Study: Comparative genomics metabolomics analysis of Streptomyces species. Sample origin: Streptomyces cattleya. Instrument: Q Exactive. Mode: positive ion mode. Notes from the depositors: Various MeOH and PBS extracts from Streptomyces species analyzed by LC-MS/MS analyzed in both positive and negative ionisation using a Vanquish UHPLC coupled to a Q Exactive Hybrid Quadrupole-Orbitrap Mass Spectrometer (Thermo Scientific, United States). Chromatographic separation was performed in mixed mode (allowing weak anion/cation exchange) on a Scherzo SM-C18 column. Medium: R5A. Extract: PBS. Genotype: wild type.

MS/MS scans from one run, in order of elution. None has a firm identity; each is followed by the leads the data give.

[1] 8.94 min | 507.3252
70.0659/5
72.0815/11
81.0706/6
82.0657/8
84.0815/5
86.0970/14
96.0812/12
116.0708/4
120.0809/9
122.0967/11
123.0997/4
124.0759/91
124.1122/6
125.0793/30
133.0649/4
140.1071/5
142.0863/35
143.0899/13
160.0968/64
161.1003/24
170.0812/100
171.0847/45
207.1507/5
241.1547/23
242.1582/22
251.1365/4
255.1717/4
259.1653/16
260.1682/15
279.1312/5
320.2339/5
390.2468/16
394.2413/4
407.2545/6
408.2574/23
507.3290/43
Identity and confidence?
By mass alone: 170.0812 C8H12NO3+, 160.0968 C7H14NO3+, 142.0863 C7H12NO2+, 124.1122 C8H14N+, 124.0759 C7H10NO+, 122.0967 C8H12N+, 120.0809 C8H10N+, 96.0812 C6H10N+, 86.0970 C5H12N+, 82.0657 C5H8N+, 81.0706 C6H9+, 72.0815 C4H10N+. Formula candidates: C28H47N2O4S+ 0.42.

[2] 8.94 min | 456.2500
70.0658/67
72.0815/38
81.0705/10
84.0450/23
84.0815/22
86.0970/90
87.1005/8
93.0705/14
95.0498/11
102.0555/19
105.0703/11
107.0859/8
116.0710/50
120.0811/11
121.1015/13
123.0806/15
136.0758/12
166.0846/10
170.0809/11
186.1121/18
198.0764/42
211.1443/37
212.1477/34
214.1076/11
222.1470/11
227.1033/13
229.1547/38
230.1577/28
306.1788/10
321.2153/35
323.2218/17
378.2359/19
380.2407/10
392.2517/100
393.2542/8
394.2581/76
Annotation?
By mass alone: 136.0758 C8H10NO+, 123.0806 C8H11O+, 121.1015 C9H13+, 120.0811 C8H10N+, 116.0710 C5H10NO2+, 107.0859 C8H11+, 105.0703 C8H9+, 102.0555 C4H8NO2+, 95.0498 C6H7O+, 93.0705 C7H9+, 86.0970 C5H12N+, 84.0815 C5H10N+, 84.0450 C4H6NO+, 81.0705 C6H9+, 72.0815 C4H10N+, 70.0658 C4H8N+.

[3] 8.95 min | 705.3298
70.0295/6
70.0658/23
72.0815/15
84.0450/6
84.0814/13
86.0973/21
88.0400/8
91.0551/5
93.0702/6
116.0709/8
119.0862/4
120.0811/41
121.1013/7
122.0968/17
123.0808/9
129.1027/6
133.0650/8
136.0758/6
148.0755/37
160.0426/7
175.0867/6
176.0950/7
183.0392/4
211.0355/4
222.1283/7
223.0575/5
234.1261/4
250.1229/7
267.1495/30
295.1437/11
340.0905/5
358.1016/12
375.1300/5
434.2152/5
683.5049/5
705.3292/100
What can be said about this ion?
By mass alone: 136.0758 C8H10NO+, 129.1027 C6H13N2O+, 123.0808 C8H11O+, 122.0968 C8H12N+, 121.1013 C9H13+, 120.0811 C8H10N+, 119.0862 C9H11+, 116.0709 C5H10NO2+, 93.0702 C7H9+, 88.0400 C3H6NO2+, 84.0814 C5H10N+, 84.0450 C4H6NO+, 72.0815 C4H10N+, 70.0658 C4H8N+.

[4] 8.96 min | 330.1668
70.0659/48 C4H8N+
72.0815/86 C4H10N+
81.0705/19 C6H9+
84.0449/27 C4H6NO+
84.0815/26 C5H10N+
86.0970/100 C5H12N+
88.0762/39 C4H10NO+
91.0548/22 C7H7+
93.0704/22 C7H9+
95.0497/18 C6H7O+
95.0861/17 C7H11+
96.0449/22 C5H6NO+
100.0762/16 C5H10NO+
102.0554/14 C4H8NO2+
105.0703/36 C8H9+
107.0497/19 C7H7O+
116.0710/49 C5H10NO2+
120.0450/14 C7H6NO+
120.0812/15 C8H10N+
121.0649/28 C8H9O+
122.0687/13
123.0809/20 C8H11O+
128.0709/31 C6H10NO2+
130.0501/23 C5H8NO3+
133.1007/23 C10H13+
136.0618/16
136.0760/15 C8H10NO+
139.0863/26 C7H11N2O+
147.0773/17 C5H11N2O3+
149.0704/22 C8H9N2O+
156.1020/20 C8H14NO2+
159.0803/14 C11H11O+
161.0960/26 C11H13O+
270.2439/20
284.1100/53
313.1517/13
What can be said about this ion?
Tentative composition C14H24N3O6+. This scan alone may not settle the call.

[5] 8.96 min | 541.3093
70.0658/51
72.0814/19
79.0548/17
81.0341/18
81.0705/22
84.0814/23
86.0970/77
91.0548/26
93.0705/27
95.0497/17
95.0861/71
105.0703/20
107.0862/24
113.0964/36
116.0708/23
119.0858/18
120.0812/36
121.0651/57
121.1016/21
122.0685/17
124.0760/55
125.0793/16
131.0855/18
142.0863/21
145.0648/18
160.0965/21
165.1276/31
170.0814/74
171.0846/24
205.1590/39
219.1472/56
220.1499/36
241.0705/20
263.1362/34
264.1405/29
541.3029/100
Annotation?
By mass alone: 170.0814 C8H12NO3+, 165.1276 C11H17O+, 142.0863 C7H12NO2+, 131.0855 C10H11+, 124.0760 C7H10NO+, 121.1016 C9H13+, 121.0651 C8H9O+, 120.0812 C8H10N+, 119.0858 C9H11+, 116.0708 C5H10NO2+, 113.0964 C7H13O+, 107.0862 C8H11+, 105.0703 C8H9+, 95.0861 C7H11+, 95.0497 C6H7O+, 93.0705 C7H9+, 91.0548 C7H7+, 86.0970 C5H12N+, 84.0814 C5H10N+, 81.0705 C6H9+, 81.0341 C5H5O+, 79.0548 C6H7+, 72.0814 C4H10N+, 70.0658 C4H8N+. Formula candidates: C31H45N2O4S+ 0.35.

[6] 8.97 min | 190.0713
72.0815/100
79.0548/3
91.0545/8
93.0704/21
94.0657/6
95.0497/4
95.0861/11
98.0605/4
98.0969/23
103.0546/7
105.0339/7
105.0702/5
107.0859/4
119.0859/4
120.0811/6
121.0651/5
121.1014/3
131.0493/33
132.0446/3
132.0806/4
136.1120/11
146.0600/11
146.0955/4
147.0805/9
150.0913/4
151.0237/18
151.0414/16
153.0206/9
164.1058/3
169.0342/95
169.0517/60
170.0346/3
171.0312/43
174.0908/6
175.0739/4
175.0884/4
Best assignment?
Likely siloxane background ion. This scan alone may not settle the call.

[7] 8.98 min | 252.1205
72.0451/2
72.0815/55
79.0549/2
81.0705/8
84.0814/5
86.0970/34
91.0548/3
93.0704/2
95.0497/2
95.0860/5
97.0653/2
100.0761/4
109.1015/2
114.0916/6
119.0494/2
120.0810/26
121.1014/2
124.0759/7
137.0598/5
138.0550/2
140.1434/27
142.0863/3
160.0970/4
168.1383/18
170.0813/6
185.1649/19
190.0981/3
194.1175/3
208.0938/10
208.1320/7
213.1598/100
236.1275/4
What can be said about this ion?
By mass alone: 170.0813 C8H12NO3+, 168.1383 C10H18NO+, 140.1434 C9H18N+, 124.0759 C7H10NO+, 114.0916 C6H12NO+, 86.0970 C5H12N+, 84.0814 C5H10N+, 81.0705 C6H9+, 72.0815 C4H10N+.

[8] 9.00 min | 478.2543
70.0658/4
80.0501/5 C5H6N+
84.0813/2
86.0970/10 C5H12N+
94.0656/7 C6H8N+
95.0498/2
96.0447/2
96.0812/15 C6H10N+
98.0605/6 C5H8NO+
120.0811/13 C8H10N+
121.0844/4
122.0603/97 C7H8NO+
123.0442/5 C7H7O2+
123.0806/4 C8H11O+
126.0549/3
140.0707/35 C7H10NO2+
158.0813/11 C7H12NO3+
168.0656/17 C8H10NO3+
182.0814/10 C9H12NO3+
186.0759/3
200.0919/5 C9H14NO4+
218.1022/30 C9H16NO5+
228.0866/100 C10H14NO5+
313.1756/64 C15H25N2O5+
331.1865/11 C15H27N2O6+
347.1602/13 C18H23N2O5+
355.1272/3
365.1708/4 C18H25N2O6+
460.2516/5
478.2565/15 C24H36N3O7+ precursor
What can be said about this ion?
Ion C24H36N3O7+, likely [M+H]+ of C24H35N3O7; structure open.

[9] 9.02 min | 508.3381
70.0659/10 C4H8N+
72.0815/13 C4H10N+
81.0705/10 C6H9+
82.0657/7 C5H8N+
84.0814/4 C5H10N+
86.0970/13 C5H12N+
96.0813/12 C6H10N+
97.0847/5
116.0712/5 C5H10NO2+
120.0812/4 C8H10N+
123.0806/8 C8H11O+
124.0759/100 C7H10NO+
124.1123/17 C8H14N+
125.0794/48
125.1157/11
126.0819/10
142.0864/36 C7H12NO2+
142.1229/4 C8H16NO+
143.0900/21
144.0912/6
160.0969/72 C7H14NO3+
161.1004/42
162.1016/17
170.0813/83 C8H12NO3+
171.0847/58
172.0862/25
241.1545/18 C12H21N2O3+
242.1580/23
243.1603/16 C13H23O4+
259.1651/15 C12H23N2O4+
260.1686/21
261.1702/15 C13H25O5+
392.2626/9
393.2653/22 C23H37O5+
410.2737/16
411.2757/40 C23H39O6+
Which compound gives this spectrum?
Tentative composition C27H46N3O6+.

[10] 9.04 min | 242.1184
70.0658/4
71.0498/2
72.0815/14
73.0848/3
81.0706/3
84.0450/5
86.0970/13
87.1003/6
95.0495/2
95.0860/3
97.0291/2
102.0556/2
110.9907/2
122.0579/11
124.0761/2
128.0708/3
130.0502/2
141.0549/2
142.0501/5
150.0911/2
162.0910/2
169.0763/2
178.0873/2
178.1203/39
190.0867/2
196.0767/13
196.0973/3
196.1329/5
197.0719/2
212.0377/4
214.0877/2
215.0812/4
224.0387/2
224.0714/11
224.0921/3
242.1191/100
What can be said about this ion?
Precursor loses C2H6O to 196.0767. By mass alone: 97.0291 C5H5O2+, 95.0860 C7H11+, 95.0495 C6H7O+, 86.0970 C5H12N+, 84.0450 C4H6NO+, 81.0706 C6H9+, 72.0815 C4H10N+, 71.0498 C4H7O+, 70.0658 C4H8N+.

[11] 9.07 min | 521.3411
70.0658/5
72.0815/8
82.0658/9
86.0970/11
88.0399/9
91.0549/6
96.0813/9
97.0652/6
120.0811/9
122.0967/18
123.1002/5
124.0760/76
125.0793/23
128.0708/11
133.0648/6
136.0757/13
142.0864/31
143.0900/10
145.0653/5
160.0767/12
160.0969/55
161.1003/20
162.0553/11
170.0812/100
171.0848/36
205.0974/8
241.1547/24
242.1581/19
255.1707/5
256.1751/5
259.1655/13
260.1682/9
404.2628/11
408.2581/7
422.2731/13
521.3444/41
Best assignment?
By mass alone: 170.0812 C8H12NO3+, 160.0969 C7H14NO3+, 142.0864 C7H12NO2+, 136.0757 C8H10NO+, 128.0708 C6H10NO2+, 124.0760 C7H10NO+, 122.0967 C8H12N+, 120.0811 C8H10N+, 97.0652 C6H9O+, 96.0813 C6H10N+, 91.0549 C7H7+, 88.0399 C3H6NO2+, 86.0970 C5H12N+, 82.0658 C5H8N+, 72.0815 C4H10N+. Formula candidates: C29H49N2O4S+ 0.41.

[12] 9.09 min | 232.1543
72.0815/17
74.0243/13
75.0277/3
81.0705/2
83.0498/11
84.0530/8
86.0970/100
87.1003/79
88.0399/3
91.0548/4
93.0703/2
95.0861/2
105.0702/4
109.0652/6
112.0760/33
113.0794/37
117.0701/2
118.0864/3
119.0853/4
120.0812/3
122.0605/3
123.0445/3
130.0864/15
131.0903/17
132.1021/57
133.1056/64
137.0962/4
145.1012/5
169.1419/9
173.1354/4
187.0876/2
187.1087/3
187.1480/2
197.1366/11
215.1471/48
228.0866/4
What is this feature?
Ion formula C11H22NO4+; adduct and structure open.

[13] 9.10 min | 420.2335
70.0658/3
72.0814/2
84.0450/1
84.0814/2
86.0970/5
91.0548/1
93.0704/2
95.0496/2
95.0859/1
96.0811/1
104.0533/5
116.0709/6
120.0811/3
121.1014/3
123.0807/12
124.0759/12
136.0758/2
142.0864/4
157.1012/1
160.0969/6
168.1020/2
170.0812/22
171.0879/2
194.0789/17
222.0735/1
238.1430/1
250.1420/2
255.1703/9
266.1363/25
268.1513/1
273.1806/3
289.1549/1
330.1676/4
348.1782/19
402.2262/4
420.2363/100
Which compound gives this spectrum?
Formula candidates: C18H34N3O8+ 0.61. Top candidate: [M+H]+ of C18H33N3O8. If C18H34N3O8+: assigned ions: 348.1782 C14H26N3O7+, 289.1549 C16H21N2O3+, 273.1806 C13H25N2O4+, 268.1513 C9H22N3O6+, 255.1703 C13H23N2O3+, 170.0812 C8H12NO3+, 168.1020 C9H14NO2+, 160.0969 C7H14NO3+, 157.1012 C12H13+, 142.0864 C7H12NO2+, 136.0758 C8H10NO+, 124.0759 C7H10NO+, 123.0807 C8H11O+, 121.1014 C9H13+, 120.0811 C8H10N+, 116.0709 C5H10NO2+, 96.0811 C6H10N+, 95.0859 C7H11+, 95.0496 C6H7O+, 93.0704 C7H9+, 91.0548 C7H7+, 86.0970 C5H12N+, 84.0814 C5H10N+, 84.0450 C4H6NO+, 72.0814 C4H10N+, 70.0658 C4H8N+.

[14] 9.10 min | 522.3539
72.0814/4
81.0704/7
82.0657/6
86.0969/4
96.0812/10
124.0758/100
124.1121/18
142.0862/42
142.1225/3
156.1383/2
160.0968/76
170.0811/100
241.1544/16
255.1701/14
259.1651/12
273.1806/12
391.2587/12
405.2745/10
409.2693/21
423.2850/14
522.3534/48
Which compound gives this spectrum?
Formula candidates: C28H48N3O6+ 0.55. Top candidate: [M+H]+ of C28H47N3O6. If C28H48N3O6+: fragment formulas: 423.2850 C23H39N2O5+, 409.2693 C22H37N2O5+, 405.2745 C23H37N2O4+, 391.2587 C22H35N2O4+, 273.1806 C13H25N2O4+, 259.1651 C12H23N2O4+, 255.1701 C13H23N2O3+, 241.1544 C12H21N2O3+, 170.0811 C8H12NO3+, 160.0968 C7H14NO3+, 142.0862 C7H12NO2+, 124.1121 C8H14N+, 124.0758 C7H10NO+, 96.0812 C6H10N+, 82.0657 C5H8N+, 81.0704 C6H9+.

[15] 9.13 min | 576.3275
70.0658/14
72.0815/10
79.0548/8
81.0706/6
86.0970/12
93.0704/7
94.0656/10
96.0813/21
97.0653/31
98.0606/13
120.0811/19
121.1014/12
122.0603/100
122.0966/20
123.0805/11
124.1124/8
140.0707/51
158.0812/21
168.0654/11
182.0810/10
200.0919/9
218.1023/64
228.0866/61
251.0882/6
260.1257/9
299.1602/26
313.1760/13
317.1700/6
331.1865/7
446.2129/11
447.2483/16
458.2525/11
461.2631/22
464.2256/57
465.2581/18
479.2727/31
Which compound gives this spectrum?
By mass alone: 168.0654 C8H10NO3+, 158.0812 C7H12NO3+, 140.0707 C7H10NO2+, 124.1124 C8H14N+, 123.0805 C8H11O+, 122.0966 C8H12N+, 122.0603 C7H8NO+, 121.1014 C9H13+, 120.0811 C8H10N+, 98.0606 C5H8NO+, 97.0653 C6H9O+, 96.0813 C6H10N+, 94.0656 C6H8N+, 93.0704 C7H9+, 86.0970 C5H12N+, 81.0706 C6H9+, 79.0548 C6H7+, 72.0815 C4H10N+, 70.0658 C4H8N+.
